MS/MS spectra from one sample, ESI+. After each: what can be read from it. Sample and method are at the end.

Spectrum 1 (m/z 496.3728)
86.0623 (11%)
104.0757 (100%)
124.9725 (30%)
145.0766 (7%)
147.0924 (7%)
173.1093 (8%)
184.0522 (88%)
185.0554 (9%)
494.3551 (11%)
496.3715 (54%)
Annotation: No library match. Formula: undetermined. Observed at 359 s.

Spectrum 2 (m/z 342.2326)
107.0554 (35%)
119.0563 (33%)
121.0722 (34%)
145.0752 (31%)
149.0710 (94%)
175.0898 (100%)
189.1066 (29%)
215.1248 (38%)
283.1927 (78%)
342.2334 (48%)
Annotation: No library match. Formula: undetermined. Observed at 405 s.

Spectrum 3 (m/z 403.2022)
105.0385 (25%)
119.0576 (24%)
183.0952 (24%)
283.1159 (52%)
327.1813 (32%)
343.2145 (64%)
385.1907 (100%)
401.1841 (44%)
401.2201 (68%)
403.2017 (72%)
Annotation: Best ion formula, uncertain: C25H27N2O3+. Observed at 255 s.

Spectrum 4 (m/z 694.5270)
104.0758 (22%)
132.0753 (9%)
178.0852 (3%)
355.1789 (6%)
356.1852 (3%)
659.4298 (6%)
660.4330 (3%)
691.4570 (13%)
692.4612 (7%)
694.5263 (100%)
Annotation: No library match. Formula: undetermined. Observed at 548 s.

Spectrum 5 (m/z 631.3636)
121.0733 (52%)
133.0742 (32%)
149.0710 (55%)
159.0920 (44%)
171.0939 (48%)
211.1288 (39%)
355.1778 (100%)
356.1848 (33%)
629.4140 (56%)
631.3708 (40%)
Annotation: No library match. Formula: undetermined. Observed at 412 s.

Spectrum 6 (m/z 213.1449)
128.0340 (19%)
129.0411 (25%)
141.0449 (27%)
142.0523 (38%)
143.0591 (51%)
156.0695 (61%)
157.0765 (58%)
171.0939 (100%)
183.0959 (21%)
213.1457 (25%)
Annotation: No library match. Formula: undetermined. Observed at 453 s.

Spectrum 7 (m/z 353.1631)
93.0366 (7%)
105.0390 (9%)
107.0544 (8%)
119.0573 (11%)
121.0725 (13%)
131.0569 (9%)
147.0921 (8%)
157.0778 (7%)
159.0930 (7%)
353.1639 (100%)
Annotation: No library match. Formula: undetermined. Observed at 258 s.

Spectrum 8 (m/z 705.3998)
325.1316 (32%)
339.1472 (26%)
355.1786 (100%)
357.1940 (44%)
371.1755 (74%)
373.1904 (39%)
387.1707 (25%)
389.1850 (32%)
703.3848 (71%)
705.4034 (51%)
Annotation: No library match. Tentative formulas, best first: C34H61N2O11S+, score 0.11. Observed at 409 s.

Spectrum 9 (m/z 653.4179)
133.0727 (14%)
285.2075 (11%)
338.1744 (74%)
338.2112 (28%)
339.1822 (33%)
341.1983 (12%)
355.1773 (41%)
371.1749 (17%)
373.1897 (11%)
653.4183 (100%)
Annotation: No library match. Formula: undetermined. Observed at 473 s.

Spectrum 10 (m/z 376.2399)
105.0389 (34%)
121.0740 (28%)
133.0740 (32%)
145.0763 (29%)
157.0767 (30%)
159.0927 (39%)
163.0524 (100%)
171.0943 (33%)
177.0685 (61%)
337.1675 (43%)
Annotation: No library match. Formula: undetermined. Observed at 306 s.

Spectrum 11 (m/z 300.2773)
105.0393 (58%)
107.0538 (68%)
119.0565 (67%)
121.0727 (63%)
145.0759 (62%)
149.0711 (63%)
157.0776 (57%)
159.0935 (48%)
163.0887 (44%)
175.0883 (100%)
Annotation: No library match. Formula: undetermined. Observed at 520 s.

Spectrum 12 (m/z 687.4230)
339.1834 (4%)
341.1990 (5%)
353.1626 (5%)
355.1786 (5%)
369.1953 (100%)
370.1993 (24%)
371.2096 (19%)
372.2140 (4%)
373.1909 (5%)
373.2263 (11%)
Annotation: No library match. Tentative formulas, best first: C38H59N2O9+, score 0.17. Observed at 277 s.

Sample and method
Organism or sample type: Sarcophyton trocheliophorum
Mass spectrometer: maXis
Material: soft coral crude extract
Latitude and longitude as deposited: 7.54 N, 134.47 E
Setting: West Channel
Extract: dichloromethane-methanol (1:1)
Method: C18 reverse phase, ESI positive, maXis
Title: Sarcophyton coral samples from Palau
Keywords: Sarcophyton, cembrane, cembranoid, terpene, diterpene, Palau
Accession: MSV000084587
